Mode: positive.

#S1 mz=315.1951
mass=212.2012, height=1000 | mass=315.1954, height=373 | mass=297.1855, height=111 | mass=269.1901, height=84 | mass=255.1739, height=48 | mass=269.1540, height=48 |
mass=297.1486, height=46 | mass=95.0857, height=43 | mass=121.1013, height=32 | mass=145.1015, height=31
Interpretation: Composition C20H27O3+; not identified further. Some main peaks are unassigned, so the spectrum may be mixed. Elutes at 17.6 min.

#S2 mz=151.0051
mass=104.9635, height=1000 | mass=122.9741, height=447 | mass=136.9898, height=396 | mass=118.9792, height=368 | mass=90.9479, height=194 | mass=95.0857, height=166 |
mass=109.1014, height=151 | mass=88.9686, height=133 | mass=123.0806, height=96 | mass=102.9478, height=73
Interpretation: Likely inorganic or metal-containing ion. (p = 0.80). Elutes at 17.6 min.

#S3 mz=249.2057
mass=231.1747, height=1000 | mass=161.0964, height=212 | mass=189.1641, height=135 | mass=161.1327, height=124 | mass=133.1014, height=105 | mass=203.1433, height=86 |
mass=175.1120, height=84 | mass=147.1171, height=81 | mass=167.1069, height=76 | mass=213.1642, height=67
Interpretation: Best ion formula, uncertain: C13H29O4+. The call may need more than this one scan. Some main peaks are unassigned, so the spectrum may be mixed. Elutes at 17.5 min.

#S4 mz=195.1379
mass=121.0650, height=1000 (C8H9O+) | mass=149.0600, height=306 | mass=93.0701, height=255 (C7H9+) | mass=135.0806, height=161 (C9H11O+) | mass=195.1383, height=110 (C12H19O2+ (precursor)) | mass=95.0857, height=78 (C7H11+) |
mass=139.0755, height=68 (C8H11O2+) | mass=167.0705, height=53 | mass=105.0701, height=52 (C8H9+) | mass=163.0756, height=43
Interpretation: Likely formula C12H18O2 ([M+H]+, ion C12H19O2+). (p = 0.77). Elutes at 17.5 min.

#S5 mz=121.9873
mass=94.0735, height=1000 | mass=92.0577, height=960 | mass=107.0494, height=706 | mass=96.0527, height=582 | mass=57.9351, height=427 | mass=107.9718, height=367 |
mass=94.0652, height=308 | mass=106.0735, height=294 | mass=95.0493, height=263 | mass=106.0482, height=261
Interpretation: Likely inorganic or metal-containing ion. This scan alone may not settle the call. (p = 0.78). Elutes at 17.5 min.

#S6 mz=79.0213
mass=79.0213, height=1000 (C2H7OS+ (precursor)) | mass=63.9979, height=643 | mass=61.0109, height=217 (C2H5S+) | mass=62.0187, height=51 | mass=62.9901, height=22
Interpretation: Best structure, with high confidence: Dimethyl sulfoxide, C[S+](C)[O-] (C2H6OS, [M+H]+). (p = 0.90). Elutes at 17.5 min.
Structure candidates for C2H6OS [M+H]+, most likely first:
  Dimethyl sulfoxide, C[S+](C)[O-] 90%
  none of these 10%

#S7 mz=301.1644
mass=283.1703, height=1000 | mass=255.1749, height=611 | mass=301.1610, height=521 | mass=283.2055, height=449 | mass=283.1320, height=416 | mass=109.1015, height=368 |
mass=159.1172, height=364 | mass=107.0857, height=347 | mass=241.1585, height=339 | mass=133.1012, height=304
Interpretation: Best ion formula, uncertain: C15H25O6+. Another ion of the same compound would help confirm this. Elutes at 17.5 min.

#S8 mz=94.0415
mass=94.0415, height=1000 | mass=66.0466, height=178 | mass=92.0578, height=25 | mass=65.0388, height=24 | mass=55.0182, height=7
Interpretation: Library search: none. No formula scored well. Mass differences fit CO to 66.0466. Fragments with one fitting formula: 65.0388 C5H5+. Elutes at 17.5 min.

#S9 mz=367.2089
mass=143.0317, height=1000 (C4H8NaO4+) | mass=367.2094, height=965 (C18H32NaO6+ (precursor)) | mass=247.1670, height=313 (C14H24NaO2+) | mass=325.1436, height=172 | mass=113.0598, height=60 (C6H9O2+) | mass=123.1169, height=51 (C9H15+) |
mass=83.0856, height=34 | mass=220.1098, height=33 | mass=109.1013, height=30
Interpretation: Likely formula C18H32O6 ([M+Na]+, ion C18H32NaO6+). (p = 0.73). Elutes at 17.5 min.

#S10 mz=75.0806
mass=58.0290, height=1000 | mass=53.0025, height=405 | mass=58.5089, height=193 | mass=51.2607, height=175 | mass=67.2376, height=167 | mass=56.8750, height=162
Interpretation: Likely formula C4H10O ([M+H]+, ion C4H11O+). Elutes at 17.6 min.

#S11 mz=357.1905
mass=205.1227, height=1000 (C13H17O2+) | mass=177.1278, height=458 (C12H17O+) | mass=265.1438, height=262 (C15H21O4+) | mass=237.1492, height=163 (C14H21O3+) | mass=233.1179, height=149 | mass=311.2006, height=77 |
mass=339.1959, height=76 | mass=121.1015, height=74 (C9H13+) | mass=339.1598, height=68 | mass=159.1169, height=64 (C12H15+)
Interpretation: Likely formula C18H28O7 ([M+H]+, ion C18H29O7+). (p = 0.83). Elutes at 17.4 min.

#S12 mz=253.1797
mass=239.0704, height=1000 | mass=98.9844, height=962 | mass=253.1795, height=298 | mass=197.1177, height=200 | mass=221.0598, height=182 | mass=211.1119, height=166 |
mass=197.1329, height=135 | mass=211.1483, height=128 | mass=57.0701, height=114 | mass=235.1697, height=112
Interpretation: Composition C15H25O3+; not identified further. This scan alone may not settle the call. Elutes at 17.6 min.

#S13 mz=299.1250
mass=299.1260, height=1000 (C16H20NaO4+ (precursor)) | mass=281.1564, height=400 | mass=253.1596, height=189 | mass=281.1898, height=158 | mass=240.2327, height=150 | mass=228.2325, height=124 |
mass=57.0702, height=112 (C4H9+) | mass=239.1437, height=106 | mass=253.1955, height=104 | mass=95.0857, height=103 (C7H11+)
Interpretation: Composition C16H20NaO4+; not identified further. Another ion of the same compound would help confirm this. (p = 0.94). Elutes at 17.6 min.

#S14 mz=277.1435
mass=277.1407, height=1000 (C16H21O4+ (precursor)) | mass=165.0484, height=618 | mass=199.1121, height=525 (C14H15O+) | mass=227.1070, height=499 (C15H15O2+) | mass=157.1014, height=422 (C12H13+) | mass=259.1694, height=328 |
mass=171.1169, height=266 (C13H15+) | mass=231.1746, height=251 | mass=259.1324, height=178 (C16H19O3+) | mass=217.1592, height=167
Interpretation: Composition C16H21O4+; not identified further. (p = 0.98). Elutes at 17.6 min.

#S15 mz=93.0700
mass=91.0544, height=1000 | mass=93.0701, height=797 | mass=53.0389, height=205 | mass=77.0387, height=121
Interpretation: Composition C7H9+; not identified further. Elutes at 17.4 min.

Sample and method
Acquired on: Q Exactive HF
Sample: setting: river, Luxembourg monitoring; material: river surface water; method: LC-HRMS Q Exactive HF, positive mode; extract: solid-phase extraction (HLB disk), acetonitrile/water 10:90
Study: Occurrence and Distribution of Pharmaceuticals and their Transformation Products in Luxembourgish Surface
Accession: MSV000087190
